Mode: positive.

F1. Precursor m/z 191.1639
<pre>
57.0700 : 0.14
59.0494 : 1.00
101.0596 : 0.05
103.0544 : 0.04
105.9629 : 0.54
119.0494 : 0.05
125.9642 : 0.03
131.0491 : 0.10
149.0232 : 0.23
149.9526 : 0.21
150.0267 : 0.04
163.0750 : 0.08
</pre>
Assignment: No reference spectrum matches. No formula scored well. Fragments with one fitting formula: 59.0494 C3H7O+, 57.0700 C4H9+. Eluted at 8.3 min.

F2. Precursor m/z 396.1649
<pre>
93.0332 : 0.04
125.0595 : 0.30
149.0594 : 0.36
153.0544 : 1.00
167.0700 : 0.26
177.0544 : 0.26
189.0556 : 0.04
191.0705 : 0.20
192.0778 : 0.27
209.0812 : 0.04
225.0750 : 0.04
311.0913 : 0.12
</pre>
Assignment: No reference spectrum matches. No formula scored well. Eluted at 8.3 min.

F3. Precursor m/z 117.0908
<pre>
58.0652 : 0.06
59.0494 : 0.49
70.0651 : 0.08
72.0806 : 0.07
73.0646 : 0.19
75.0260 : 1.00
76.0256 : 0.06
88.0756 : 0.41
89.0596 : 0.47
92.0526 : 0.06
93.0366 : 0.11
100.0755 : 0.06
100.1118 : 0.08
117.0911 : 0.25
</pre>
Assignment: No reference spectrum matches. No formula scored well. Fragments with one fitting formula: 89.0596 C4H9O2+, 88.0756 C4H10NO+, 72.0806 C4H10N+, 70.0651 C4H8N+, 59.0494 C3H7O+, 58.0652 C3H8N+. Eluted at 8.3 min.

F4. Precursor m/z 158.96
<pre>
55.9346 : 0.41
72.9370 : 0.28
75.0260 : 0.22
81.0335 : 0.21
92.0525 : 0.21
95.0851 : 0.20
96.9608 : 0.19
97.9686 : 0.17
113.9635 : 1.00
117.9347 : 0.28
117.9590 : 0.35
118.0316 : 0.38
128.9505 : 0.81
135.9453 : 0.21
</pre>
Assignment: Reads as inorganic or metal-containing ion. Estimated probability 0.80. Eluted at 8.3 min.

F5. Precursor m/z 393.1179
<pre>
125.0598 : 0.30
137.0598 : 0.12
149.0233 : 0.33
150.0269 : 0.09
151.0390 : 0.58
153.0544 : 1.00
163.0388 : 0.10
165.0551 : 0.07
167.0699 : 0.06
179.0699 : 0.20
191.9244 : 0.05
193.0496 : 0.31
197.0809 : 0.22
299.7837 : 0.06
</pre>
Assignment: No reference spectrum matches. No formula scored well. Eluted at 8.3 min.

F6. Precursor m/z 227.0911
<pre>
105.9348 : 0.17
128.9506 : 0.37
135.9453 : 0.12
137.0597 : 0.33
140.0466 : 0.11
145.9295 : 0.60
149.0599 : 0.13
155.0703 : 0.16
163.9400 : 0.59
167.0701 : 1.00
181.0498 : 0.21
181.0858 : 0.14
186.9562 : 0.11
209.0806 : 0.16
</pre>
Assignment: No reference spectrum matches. No formula scored well. Eluted at 8.4 min.

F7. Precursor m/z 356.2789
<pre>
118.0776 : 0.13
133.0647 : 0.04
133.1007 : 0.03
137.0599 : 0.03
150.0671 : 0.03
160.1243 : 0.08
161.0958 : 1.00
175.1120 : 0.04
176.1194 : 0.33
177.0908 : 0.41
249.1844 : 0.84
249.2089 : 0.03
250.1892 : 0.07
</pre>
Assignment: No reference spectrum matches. No formula scored well. Eluted at 8.4 min.

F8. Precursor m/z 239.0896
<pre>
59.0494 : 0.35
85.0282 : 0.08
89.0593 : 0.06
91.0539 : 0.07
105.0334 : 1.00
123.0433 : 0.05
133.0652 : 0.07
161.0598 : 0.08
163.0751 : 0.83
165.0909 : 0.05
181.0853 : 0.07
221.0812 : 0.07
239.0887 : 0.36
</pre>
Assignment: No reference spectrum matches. No formula scored well. Fragments with one fitting formula: 91.0539 C7H7+, 89.0593 C4H9O2+, 85.0282 C4H5O2+, 59.0494 C3H7O+. Eluted at 8.4 min.

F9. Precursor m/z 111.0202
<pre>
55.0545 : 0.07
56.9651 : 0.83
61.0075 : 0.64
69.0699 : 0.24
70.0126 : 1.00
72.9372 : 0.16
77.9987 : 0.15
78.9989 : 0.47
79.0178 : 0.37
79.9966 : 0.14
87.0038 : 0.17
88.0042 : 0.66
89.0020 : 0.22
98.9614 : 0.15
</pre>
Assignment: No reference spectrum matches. No formula scored well. Eluted at 8.4 min.

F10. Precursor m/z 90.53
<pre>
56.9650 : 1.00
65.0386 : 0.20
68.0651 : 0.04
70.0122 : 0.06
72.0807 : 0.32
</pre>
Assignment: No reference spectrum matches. No formula scored well. Eluted at 8.4 min.

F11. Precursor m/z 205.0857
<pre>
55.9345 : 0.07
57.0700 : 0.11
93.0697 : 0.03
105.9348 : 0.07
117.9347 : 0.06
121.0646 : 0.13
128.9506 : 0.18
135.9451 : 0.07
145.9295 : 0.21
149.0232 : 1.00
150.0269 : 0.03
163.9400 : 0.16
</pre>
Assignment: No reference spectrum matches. No formula scored well. Fragments with one fitting formula: 57.0700 C4H9+. Eluted at 8.4 min.

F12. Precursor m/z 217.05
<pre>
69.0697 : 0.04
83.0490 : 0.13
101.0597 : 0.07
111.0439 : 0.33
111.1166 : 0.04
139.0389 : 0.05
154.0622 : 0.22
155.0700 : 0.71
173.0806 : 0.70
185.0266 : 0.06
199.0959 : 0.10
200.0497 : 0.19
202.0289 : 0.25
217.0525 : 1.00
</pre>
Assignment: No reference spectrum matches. No formula scored well. Eluted at 8.5 min.

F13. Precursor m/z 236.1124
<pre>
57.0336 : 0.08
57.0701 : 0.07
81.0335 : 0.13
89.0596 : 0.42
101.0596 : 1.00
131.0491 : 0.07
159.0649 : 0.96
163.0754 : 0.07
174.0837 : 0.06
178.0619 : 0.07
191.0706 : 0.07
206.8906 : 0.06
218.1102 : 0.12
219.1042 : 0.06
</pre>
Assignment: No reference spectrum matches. No formula scored well. Fragments with one fitting formula: 89.0596 C4H9O2+, 57.0701 C4H9+, 57.0336 C3H5O+. Eluted at 8.5 min.

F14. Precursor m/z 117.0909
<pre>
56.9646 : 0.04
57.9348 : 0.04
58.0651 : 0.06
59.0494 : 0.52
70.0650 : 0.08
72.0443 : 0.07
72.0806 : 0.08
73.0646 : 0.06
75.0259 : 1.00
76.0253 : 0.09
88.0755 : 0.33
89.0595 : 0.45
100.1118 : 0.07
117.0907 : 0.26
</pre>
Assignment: Possibly a dimer of the ion at 59.0494. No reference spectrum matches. No formula scored well. Fragments with one fitting formula: 89.0595 C4H9O2+, 88.0755 C4H10NO+, 72.0806 C4H10N+, 72.0443 C3H6NO+, 70.0650 C4H8N+, 59.0494 C3H7O+, 58.0651 C3H8N+. Eluted at 8.5 min.

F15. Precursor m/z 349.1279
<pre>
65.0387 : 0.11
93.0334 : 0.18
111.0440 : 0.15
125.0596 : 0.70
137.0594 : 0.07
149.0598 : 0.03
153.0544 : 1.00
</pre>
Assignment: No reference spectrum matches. No formula scored well. Fragments with one fitting formula: 65.0387 C5H5+. Eluted at 8.5 min.

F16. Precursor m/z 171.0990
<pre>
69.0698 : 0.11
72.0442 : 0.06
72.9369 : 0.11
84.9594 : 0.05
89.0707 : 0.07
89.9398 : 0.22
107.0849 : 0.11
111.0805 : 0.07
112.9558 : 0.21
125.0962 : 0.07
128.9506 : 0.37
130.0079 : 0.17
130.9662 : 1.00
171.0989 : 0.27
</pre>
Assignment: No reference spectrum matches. No formula scored well. Eluted at 8.5 min.

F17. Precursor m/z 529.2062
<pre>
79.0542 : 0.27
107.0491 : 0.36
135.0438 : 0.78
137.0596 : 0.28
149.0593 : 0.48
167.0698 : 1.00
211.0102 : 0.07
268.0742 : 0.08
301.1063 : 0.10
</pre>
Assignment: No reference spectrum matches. No formula scored well. Fragments with one fitting formula: 79.0542 C6H7+. Eluted at 8.5 min.

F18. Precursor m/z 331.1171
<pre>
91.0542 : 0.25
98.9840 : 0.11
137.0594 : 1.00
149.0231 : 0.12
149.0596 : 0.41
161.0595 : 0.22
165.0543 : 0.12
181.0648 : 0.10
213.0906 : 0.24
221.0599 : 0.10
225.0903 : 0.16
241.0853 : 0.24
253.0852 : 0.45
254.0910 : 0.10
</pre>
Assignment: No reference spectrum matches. No formula scored well. Fragments with one fitting formula: 91.0542 C7H7+. Eluted at 8.5 min.

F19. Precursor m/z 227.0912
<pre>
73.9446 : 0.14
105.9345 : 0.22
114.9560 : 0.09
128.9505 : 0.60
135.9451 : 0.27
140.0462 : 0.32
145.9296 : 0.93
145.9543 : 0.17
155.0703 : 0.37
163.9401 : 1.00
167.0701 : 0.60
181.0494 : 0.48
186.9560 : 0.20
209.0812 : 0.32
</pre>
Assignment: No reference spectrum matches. No formula scored well. Eluted at 8.5 min.

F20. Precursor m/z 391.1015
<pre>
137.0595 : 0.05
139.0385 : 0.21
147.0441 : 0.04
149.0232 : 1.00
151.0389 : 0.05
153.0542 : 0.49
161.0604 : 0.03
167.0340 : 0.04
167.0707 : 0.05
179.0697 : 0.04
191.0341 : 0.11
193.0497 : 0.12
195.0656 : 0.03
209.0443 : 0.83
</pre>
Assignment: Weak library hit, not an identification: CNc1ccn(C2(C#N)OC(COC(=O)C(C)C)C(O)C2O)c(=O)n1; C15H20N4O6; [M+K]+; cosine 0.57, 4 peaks. No formula scored well. Eluted at 8.5 min.

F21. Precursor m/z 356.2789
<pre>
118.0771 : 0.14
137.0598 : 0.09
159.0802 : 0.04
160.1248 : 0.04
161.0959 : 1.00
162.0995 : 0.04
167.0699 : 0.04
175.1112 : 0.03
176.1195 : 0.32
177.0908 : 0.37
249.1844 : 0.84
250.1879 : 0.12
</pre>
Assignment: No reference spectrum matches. No formula scored well. Eluted at 8.6 min.

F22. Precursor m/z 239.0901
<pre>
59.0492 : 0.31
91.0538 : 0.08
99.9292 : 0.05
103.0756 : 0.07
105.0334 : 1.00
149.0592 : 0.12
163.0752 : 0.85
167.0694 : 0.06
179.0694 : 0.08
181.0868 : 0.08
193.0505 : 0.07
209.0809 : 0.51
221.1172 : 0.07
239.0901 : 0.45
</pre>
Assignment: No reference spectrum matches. No formula scored well. Fragments with one fitting formula: 59.0492 C3H7O+. Eluted at 8.6 min.

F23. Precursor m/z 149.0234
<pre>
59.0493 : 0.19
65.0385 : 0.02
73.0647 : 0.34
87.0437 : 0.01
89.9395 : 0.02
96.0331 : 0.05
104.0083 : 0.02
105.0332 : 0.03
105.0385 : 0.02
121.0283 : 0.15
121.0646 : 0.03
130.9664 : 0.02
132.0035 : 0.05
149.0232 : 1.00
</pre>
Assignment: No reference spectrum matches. No formula scored well. Eluted at 8.6 min.

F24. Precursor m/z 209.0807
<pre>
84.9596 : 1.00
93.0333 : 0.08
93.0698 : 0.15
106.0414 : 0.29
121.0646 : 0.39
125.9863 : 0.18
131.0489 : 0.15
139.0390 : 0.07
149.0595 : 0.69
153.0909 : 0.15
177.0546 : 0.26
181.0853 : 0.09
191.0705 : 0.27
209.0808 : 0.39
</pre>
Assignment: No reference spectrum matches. No formula scored well. Fragments with one fitting formula: 93.0698 C7H9+. Eluted at 8.6 min.

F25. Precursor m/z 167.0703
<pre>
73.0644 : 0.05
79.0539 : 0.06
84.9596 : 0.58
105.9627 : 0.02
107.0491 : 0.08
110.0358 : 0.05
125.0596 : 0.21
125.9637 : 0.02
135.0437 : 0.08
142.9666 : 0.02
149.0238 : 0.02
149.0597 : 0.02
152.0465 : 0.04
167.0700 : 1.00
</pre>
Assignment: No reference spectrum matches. No formula scored well. Eluted at 8.6 min.

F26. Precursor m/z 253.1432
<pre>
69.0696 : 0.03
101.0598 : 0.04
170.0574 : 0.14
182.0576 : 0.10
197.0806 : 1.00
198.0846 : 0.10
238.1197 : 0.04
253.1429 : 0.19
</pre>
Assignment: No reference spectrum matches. No formula scored well. Eluted at 8.6 min.

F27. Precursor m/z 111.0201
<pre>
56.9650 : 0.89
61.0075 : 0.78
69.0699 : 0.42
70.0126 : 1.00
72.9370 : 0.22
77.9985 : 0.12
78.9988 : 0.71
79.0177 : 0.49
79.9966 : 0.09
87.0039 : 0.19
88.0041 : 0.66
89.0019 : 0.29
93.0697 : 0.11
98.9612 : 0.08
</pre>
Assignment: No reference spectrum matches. No formula scored well. Eluted at 8.6 min.

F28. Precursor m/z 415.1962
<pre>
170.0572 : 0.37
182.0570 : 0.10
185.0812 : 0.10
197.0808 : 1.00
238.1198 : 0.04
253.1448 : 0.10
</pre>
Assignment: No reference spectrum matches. No formula scored well. Eluted at 8.6 min.

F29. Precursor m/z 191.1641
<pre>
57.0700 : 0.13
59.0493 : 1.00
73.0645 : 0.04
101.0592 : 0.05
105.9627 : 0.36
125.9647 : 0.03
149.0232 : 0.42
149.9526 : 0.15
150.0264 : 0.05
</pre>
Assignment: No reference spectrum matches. No formula scored well. Fragments with one fitting formula: 59.0493 C3H7O+, 57.0700 C4H9+. Eluted at 8.7 min.

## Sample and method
The study covers: Bacteria, Fungi
Instrument: Q Exactive Plus
Preparation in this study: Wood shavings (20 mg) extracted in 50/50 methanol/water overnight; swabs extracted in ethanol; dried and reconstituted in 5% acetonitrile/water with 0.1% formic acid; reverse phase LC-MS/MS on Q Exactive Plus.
Sample metadata: extract: 50% methanol soak; material: wood shavings extract; method: reverse phase LC-MS/MS, Q Exactive Plus
Dataset: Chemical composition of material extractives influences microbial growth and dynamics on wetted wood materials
